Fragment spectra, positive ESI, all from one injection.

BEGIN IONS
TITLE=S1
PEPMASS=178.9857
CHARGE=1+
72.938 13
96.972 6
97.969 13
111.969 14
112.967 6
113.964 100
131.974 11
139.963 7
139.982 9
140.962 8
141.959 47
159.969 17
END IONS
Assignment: Likely inorganic or metal-containing ion. (p = 0.80). Retention time: 24 s.

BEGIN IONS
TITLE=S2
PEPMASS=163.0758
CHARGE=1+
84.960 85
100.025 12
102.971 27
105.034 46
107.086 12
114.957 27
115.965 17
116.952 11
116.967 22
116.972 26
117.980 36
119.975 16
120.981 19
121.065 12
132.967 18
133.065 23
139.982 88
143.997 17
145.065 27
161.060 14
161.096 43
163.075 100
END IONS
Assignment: C10H11O2+; most likely C10H10O2 as [M+H]+. No structure assigned. Some main peaks are unassigned, so the spectrum may be mixed. Retention time: 24 s.

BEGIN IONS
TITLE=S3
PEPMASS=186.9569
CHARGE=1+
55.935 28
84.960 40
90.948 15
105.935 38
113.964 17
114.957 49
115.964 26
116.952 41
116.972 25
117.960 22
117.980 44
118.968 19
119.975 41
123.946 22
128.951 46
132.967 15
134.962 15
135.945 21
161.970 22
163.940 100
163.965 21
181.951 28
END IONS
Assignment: Likely inorganic or metal-containing ion. (p = 0.80). Retention time: 24 s.

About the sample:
Listed for the study as a whole: Synechococcus, environmental samples
Acquired on: Q Exactive HF-X
Preparation in this study: Solid-phase extracted (PPL) marine DOM samples; LC-MS/MS on Q Exactive HF-X, positive ionisation, MS2 acquisition.
Method: positive mode, MS2, Q Exactive HF-X
Project: DOM Interlab-LCMS 2021 - lab 18
Repository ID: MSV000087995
